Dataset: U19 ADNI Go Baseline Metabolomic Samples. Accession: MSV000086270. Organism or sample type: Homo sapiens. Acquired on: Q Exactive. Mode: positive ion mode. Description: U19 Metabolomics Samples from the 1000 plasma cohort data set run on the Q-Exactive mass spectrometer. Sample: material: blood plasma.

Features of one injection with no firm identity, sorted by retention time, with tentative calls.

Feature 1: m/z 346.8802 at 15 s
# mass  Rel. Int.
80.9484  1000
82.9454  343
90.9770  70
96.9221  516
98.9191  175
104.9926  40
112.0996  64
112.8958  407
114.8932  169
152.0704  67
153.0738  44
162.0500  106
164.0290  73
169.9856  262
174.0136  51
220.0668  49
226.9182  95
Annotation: Reads as inorganic or metal-containing ion.

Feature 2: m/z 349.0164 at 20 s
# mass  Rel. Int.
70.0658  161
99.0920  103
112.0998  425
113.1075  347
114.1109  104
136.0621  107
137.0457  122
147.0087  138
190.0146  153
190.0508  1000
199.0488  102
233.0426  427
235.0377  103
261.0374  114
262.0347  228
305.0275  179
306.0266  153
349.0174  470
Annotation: Mass differences fit CO2 to 305.0275. By mass alone: 137.0457 C5H5N4O+, 136.0621 C5H6N5+, 113.1075 C6H13N2+, 99.0920 C5H11N2+. No confident formula. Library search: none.

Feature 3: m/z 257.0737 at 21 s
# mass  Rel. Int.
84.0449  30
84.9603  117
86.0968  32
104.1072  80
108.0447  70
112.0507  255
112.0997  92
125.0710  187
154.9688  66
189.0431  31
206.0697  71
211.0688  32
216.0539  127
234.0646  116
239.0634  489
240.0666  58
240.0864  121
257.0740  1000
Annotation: Mass differences fit H2O to 239.0634. The ion is C8H14N2NaO6+. Another ion of the same compound would help confirm this.

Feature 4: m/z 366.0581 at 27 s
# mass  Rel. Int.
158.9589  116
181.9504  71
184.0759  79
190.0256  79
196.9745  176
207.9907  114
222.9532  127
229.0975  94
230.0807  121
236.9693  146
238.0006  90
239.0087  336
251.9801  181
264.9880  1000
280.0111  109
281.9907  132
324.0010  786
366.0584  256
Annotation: Reads as metal adduct ion.

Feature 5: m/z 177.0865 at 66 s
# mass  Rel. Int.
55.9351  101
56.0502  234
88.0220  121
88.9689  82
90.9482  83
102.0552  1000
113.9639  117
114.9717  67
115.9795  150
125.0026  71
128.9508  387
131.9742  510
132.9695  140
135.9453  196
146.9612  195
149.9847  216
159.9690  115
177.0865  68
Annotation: Mass differences fit C2H5NO2 to 102.0552. Peaks explained: 102.0552 C4H8NO2+, 56.0502 C3H6N+. [M+H]+ of C6H12N2O4; best candidate, uncertain: Ethylenediaminediacetic acid, O=C(O)CNCCNCC(=O)O. Some main peaks are unassigned, so the spectrum may be mixed.

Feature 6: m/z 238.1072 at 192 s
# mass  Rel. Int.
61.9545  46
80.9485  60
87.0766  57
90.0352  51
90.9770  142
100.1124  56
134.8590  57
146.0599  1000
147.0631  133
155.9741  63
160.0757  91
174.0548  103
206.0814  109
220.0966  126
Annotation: Mass differences fit H2O to 220.0966, CH4O to 206.0814. Fragments: 220.0966 C12H14NO3+, 206.0814 C11H12NO3+, 174.0548 C10H8NO2+, 146.0599 C9H8NO+. Likely formula C12H15NO4 ([M+H]+, ion C12H16NO4+).

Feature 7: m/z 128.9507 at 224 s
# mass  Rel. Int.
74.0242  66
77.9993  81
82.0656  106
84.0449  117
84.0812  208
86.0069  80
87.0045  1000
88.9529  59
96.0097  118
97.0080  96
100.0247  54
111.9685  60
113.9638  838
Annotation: No confident formula. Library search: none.

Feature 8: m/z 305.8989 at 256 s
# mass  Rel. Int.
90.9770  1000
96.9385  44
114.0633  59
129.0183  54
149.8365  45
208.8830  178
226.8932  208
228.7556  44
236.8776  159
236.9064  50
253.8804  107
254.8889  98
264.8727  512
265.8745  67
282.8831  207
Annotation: Reads as inorganic or metal-containing ion.

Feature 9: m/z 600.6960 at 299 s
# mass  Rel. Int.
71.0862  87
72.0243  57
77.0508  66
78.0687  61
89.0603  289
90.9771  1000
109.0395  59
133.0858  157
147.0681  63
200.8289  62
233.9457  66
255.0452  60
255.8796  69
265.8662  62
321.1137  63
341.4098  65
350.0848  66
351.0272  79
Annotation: By mass alone: 133.0858 C6H13O3+, 109.0395 C5H5N2O+. Commonly read as 133.0858 (polyethylene glycol unit), though other structures fit. No confident formula. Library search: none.

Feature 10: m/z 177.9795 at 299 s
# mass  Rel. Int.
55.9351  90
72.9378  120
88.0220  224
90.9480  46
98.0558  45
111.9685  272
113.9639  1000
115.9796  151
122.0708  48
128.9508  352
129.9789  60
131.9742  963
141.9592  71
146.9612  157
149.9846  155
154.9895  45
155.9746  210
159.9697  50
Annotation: Reads as inorganic or metal-containing ion.

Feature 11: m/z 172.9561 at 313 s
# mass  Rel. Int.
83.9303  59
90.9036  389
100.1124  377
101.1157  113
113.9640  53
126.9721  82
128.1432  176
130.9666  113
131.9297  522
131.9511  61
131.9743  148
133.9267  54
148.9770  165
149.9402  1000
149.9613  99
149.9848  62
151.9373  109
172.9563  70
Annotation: Reads as inorganic or metal-containing ion.

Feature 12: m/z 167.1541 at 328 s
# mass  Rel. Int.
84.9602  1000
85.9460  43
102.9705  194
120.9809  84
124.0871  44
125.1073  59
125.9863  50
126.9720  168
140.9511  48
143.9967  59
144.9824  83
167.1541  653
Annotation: Tentative composition C10H19N2+. This spectrum alone may not be enough to confirm it. Some main peaks are unassigned, so the spectrum may be mixed.

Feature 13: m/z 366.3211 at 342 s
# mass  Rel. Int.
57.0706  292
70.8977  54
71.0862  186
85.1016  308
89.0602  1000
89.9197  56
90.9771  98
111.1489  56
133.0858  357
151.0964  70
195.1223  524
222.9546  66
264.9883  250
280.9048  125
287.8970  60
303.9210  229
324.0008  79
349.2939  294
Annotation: Fragments: 195.1223 C8H19O5+, 151.0964 C6H15O4+, 85.1016 C6H13+, 71.0862 C5H11+, 57.0706 C4H9+. [M+NH4]+ of C19H40O5; a weak lead is 2-[2-[2-(2-undecoxyethoxy)ethoxy]ethoxy]ethanol, CCCCCCCCCCCOCCOCCOCCOCCO or something close to it. Likely class: Organooxygen compounds.
Structure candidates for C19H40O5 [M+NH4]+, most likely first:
  2-[2-[2-(2-undecoxyethoxy)ethoxy]ethoxy]ethanol, CCCCCCCCCCCOCCOCCOCCOCCO (64%)
  none of these (36%)

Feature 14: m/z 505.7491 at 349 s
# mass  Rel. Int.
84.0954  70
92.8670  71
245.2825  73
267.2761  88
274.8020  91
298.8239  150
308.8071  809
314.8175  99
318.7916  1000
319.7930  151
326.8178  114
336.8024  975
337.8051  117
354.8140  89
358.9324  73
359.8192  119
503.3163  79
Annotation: Reads as inorganic or metal-containing ion.

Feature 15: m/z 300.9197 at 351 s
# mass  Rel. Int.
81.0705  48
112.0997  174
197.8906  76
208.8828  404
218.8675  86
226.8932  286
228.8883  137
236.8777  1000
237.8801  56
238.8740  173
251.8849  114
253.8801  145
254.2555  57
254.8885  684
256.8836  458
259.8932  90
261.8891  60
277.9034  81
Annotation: Reads as inorganic or metal-containing ion.

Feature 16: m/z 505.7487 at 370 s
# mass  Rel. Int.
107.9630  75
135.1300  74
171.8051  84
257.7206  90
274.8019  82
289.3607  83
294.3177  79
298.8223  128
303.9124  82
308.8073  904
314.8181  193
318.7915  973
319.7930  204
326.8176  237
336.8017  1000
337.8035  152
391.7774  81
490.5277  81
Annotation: Reads as inorganic or metal-containing ion.

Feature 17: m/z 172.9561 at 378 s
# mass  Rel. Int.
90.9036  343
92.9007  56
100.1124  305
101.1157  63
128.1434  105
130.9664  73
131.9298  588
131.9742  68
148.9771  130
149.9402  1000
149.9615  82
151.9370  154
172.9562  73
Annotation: Reads as inorganic or metal-containing ion.

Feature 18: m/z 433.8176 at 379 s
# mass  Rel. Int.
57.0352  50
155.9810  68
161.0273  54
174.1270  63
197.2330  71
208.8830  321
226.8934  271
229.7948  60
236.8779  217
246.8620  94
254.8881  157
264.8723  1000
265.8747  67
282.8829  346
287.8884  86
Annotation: Reads as inorganic or metal-containing ion.

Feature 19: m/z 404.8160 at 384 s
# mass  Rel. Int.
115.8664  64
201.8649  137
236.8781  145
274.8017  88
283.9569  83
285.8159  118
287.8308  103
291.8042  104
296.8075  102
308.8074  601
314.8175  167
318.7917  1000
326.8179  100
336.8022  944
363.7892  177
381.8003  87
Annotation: Reads as inorganic or metal-containing ion.

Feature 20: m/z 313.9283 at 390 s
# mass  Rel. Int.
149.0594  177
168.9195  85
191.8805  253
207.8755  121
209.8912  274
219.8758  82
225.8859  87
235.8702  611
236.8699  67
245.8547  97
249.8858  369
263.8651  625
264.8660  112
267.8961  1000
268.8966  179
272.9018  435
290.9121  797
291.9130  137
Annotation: Reads as inorganic or metal-containing ion.

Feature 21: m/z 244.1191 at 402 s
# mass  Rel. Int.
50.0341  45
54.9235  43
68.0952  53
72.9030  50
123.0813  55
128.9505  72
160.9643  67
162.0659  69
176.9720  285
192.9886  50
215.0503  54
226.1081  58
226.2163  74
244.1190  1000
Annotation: Mass differences fit H2O to 226.1081. By mass alone: 162.0659 C8H8N3O+. No confident formula. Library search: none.

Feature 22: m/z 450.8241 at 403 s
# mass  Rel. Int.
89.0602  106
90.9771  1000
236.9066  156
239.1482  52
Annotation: Reads as inorganic or metal-containing ion.

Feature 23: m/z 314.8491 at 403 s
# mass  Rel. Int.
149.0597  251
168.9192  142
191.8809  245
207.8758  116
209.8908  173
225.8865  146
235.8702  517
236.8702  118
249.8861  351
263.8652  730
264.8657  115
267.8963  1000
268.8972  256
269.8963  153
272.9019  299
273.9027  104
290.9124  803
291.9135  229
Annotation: Reads as inorganic or metal-containing ion.

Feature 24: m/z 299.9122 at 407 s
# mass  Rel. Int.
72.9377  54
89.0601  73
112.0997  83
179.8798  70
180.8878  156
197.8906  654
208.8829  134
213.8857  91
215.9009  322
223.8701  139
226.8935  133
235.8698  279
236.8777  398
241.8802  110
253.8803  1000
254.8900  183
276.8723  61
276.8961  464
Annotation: Reads as inorganic or metal-containing ion.

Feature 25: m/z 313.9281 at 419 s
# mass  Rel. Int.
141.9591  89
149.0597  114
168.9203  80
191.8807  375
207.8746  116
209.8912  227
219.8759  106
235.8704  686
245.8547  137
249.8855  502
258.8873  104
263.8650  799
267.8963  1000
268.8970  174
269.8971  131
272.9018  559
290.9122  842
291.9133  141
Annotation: Reads as inorganic or metal-containing ion.
